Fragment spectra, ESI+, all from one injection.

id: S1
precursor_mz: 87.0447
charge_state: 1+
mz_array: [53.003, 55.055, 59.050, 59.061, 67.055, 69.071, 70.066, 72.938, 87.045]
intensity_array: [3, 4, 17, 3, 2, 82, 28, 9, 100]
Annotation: Precursor loses CO to 59.050. Eluted at 2.1 min.

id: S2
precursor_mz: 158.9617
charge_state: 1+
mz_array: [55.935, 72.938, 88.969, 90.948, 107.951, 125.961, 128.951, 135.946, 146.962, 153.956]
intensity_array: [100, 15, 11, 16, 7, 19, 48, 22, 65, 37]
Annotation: Likely inorganic or metal-containing ion. Eluted at 2.1 min.

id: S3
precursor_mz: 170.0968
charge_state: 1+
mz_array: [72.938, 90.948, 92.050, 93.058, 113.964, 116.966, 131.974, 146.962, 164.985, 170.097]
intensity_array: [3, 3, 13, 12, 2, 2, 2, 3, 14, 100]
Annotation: Ion formula C12H12N+; adduct and structure open. Eluted at 2.1 min.

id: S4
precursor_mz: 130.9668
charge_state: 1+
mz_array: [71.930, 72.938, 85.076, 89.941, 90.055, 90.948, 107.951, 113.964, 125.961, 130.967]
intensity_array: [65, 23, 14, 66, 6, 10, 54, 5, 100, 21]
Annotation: Likely inorganic or metal-containing ion. Eluted at 2.1 min.

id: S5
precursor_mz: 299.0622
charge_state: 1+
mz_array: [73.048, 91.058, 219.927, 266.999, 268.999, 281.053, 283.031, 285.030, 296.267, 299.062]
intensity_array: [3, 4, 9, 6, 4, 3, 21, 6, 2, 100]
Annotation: Likely metal adduct ion. Eluted at 2.1 min.

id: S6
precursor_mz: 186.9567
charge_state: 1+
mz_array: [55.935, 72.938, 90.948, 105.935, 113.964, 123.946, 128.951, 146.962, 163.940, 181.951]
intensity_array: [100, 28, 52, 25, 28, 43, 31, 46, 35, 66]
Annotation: Likely inorganic or metal-containing ion. Eluted at 2.1 min.

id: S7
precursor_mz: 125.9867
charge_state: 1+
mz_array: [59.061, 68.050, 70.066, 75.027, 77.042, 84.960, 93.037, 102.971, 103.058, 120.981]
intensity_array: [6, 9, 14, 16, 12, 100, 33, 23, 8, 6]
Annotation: Likely inorganic or metal-containing ion. This scan alone may not settle the call. Eluted at 2.1 min.

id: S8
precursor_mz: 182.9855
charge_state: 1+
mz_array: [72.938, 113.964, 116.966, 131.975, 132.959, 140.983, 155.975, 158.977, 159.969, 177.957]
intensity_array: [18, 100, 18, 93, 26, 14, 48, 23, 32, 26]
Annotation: Likely inorganic or metal-containing ion. Eluted at 2.1 min.

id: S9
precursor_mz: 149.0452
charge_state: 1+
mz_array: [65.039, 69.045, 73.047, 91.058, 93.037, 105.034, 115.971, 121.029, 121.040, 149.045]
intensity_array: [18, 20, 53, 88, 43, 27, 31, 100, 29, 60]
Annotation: No confident match or formula. Eluted at 2.1 min.

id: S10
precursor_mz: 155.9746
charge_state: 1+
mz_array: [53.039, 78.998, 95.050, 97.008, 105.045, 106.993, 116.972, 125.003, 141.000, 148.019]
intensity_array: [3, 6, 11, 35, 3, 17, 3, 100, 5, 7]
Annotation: Likely inorganic or metal-containing ion. This scan alone may not settle the call. Eluted at 2.1 min.

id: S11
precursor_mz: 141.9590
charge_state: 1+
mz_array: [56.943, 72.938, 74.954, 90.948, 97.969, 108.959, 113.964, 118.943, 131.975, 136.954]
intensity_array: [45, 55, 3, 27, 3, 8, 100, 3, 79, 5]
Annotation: Likely inorganic or metal-containing ion. Eluted at 2.1 min.

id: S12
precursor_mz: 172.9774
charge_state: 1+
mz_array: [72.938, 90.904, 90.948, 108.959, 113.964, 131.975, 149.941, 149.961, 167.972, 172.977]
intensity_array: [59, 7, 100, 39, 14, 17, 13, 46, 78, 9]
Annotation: Likely inorganic or metal-containing ion. Eluted at 2.1 min.

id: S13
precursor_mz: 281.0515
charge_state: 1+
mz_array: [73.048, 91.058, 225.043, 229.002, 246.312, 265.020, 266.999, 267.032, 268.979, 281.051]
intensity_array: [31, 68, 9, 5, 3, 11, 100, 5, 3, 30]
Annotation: Likely siloxane background ion. Eluted at 2.1 min.

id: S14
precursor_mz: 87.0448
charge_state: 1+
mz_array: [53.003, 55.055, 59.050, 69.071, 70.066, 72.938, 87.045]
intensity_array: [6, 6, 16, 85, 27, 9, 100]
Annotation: Precursor loses CO to 59.050. Eluted at 2.1 min.

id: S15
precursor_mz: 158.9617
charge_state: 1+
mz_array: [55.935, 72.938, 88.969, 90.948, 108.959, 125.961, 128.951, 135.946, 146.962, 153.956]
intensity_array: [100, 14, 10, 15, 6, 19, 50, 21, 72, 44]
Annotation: Likely inorganic or metal-containing ion. Eluted at 2.2 min.

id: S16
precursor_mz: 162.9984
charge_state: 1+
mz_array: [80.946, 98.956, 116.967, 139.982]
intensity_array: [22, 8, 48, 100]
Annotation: Likely inorganic or metal-containing ion. Eluted at 2.2 min.

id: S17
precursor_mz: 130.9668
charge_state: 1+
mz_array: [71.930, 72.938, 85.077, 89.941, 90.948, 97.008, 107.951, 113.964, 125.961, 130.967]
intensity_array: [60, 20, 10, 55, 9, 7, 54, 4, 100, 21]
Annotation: Likely inorganic or metal-containing ion. Eluted at 2.2 min.

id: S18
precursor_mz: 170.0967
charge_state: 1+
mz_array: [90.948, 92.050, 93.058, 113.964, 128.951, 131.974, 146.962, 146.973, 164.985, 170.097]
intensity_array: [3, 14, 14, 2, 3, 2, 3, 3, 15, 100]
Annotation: Ion formula C12H12N+; adduct and structure open. Eluted at 2.2 min.

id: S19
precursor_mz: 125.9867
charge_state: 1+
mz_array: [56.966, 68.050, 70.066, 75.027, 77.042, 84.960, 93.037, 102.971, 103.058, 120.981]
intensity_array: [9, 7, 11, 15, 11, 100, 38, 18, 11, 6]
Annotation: Likely inorganic or metal-containing ion. Eluted at 2.2 min.

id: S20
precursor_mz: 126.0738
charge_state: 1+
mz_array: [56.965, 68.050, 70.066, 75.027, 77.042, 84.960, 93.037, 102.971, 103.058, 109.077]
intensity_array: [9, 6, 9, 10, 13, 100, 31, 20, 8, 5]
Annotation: Unknown. Eluted at 2.2 min.

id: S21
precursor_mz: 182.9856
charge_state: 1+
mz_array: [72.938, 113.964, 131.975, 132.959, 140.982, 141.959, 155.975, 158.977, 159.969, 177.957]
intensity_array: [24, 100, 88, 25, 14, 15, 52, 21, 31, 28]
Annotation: Likely inorganic or metal-containing ion. Eluted at 2.2 min.

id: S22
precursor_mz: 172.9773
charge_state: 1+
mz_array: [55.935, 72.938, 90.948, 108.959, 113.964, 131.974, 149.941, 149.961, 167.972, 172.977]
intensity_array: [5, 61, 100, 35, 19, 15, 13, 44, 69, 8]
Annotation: Likely inorganic or metal-containing ion. Eluted at 2.2 min.

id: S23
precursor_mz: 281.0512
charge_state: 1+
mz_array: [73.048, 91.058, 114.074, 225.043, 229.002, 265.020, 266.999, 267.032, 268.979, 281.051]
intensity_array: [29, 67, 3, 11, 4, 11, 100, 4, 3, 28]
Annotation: Likely siloxane background ion. Eluted at 2.2 min.

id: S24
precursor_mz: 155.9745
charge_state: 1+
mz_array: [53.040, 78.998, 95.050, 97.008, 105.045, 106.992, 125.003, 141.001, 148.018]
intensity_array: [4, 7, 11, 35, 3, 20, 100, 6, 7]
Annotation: Likely inorganic or metal-containing ion. This scan alone may not settle the call. Eluted at 2.2 min.

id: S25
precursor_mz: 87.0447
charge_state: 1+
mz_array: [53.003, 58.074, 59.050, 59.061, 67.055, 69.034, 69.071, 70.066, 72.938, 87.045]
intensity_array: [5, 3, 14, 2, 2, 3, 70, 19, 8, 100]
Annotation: Precursor loses CO to 59.050. Eluted at 2.2 min.

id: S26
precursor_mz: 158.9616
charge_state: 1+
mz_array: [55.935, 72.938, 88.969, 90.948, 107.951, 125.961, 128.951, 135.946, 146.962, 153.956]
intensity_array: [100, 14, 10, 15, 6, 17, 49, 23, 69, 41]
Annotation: Likely inorganic or metal-containing ion. Eluted at 2.2 min.

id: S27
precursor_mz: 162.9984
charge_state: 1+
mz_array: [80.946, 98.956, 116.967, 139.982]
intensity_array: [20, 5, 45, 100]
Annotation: Likely inorganic or metal-containing ion. Eluted at 2.2 min.

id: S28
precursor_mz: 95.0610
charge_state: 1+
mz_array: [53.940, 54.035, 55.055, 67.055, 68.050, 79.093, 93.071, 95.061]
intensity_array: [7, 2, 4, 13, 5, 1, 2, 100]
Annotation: Ion C5H7N2+, likely [M+H]+ of C5H6N2; structure open. Eluted at 2.2 min.

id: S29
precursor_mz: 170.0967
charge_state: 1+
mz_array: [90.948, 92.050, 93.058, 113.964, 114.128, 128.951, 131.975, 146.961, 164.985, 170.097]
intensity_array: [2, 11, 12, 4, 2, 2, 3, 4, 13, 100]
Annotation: Ion formula C12H12N+; adduct and structure open. Eluted at 2.3 min.

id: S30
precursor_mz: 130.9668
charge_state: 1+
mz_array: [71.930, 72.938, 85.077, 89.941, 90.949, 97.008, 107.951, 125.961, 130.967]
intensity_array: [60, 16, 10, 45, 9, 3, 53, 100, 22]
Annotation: Likely inorganic or metal-containing ion. Eluted at 2.3 min.

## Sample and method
Instrument: Q Exactive HF
Study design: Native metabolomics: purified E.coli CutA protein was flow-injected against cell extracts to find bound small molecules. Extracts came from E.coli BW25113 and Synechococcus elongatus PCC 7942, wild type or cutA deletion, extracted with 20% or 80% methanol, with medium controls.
Run type: pooled QC
Project: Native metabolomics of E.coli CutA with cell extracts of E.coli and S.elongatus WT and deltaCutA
Tags: CutA, native metabolomics
